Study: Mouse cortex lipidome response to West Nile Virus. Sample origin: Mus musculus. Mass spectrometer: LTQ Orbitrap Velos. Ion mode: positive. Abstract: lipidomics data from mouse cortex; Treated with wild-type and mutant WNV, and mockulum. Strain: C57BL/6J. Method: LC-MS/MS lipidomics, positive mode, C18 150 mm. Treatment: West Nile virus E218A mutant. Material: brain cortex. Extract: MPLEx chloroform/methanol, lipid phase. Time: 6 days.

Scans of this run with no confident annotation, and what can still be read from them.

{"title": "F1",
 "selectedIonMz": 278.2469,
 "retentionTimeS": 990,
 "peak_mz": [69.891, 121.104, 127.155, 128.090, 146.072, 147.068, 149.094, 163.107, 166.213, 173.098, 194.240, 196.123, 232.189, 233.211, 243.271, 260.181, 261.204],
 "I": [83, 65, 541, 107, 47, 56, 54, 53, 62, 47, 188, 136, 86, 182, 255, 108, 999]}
Ion formula C18H32NO+; adduct and structure open. A better scan would help confirm this. Some main peaks are unassigned, so the spectrum may be mixed.

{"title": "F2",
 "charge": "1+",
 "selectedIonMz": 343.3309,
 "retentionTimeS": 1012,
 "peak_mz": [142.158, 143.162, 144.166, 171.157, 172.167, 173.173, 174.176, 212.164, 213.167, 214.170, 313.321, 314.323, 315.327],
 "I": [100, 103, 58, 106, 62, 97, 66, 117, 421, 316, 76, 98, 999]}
Tentative composition C20H43N2O2+. A better scan would help confirm this.

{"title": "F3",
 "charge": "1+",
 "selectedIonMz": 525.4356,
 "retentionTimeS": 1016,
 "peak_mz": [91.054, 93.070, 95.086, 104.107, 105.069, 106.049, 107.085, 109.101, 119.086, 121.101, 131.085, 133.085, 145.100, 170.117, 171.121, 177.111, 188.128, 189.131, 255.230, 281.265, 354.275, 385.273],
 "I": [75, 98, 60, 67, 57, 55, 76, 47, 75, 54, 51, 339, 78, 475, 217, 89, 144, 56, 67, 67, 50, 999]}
Low-mass fragments fit 145.100 C11H13+, 133.085 C6H13O3+, 131.085 C10H11+, 121.101 C9H13+, 119.086 C9H11+, 107.085 C8H11+, 106.049 C3H8NO3+, 105.069 C8H9+, 104.107 C5H14NO+, 95.086 C7H11+, 93.070 C7H9+, 91.054 C7H7+. Possible markers: 133.085 (polyethylene glycol unit). No confident formula. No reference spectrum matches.

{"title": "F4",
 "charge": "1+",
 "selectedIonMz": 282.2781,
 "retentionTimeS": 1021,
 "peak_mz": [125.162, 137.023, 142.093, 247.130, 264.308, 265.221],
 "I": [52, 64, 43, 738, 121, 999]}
Tentative composition C18H36NO+. Some main peaks are unassigned, so the spectrum may be mixed.

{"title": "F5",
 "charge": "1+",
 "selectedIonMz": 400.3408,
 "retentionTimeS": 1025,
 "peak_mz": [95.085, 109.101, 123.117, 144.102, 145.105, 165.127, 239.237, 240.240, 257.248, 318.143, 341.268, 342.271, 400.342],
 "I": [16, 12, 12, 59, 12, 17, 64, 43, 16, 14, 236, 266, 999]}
Ion formula C23H46NO4+; adduct and structure open.
Peaks: 400.342 precursor; 341.268 C20H37O4+ loss of C3H9N; 257.248 C16H33O2+; 239.237 C16H31O+; 165.127 C11H17O+; 144.102 C7H14NO2+; 123.117 C9H15+; 109.101 C8H13+; 95.085 C7H11+

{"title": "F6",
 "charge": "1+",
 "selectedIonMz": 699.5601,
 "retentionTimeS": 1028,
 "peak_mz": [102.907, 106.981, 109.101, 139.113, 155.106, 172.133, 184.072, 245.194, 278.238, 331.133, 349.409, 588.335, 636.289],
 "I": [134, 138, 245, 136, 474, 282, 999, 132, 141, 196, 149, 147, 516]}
Low-mass fragments fit 172.133 C9H18NO2+, 109.101 C8H13+. No confident formula. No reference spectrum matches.

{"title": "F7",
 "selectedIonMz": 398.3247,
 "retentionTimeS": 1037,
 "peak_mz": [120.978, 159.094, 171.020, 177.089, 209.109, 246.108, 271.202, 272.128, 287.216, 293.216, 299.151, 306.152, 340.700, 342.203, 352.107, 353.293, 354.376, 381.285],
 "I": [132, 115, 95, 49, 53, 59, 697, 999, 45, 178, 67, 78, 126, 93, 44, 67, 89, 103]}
Tentative composition C23H44NO4+. A better scan would help confirm this. Some main peaks are unassigned, so the spectrum may be mixed.

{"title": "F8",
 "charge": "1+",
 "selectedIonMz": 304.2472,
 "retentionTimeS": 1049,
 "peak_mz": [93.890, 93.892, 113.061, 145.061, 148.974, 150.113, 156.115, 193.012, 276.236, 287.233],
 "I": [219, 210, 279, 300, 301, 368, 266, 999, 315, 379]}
Tentative composition C16H34NO4+. A better scan would help confirm this.
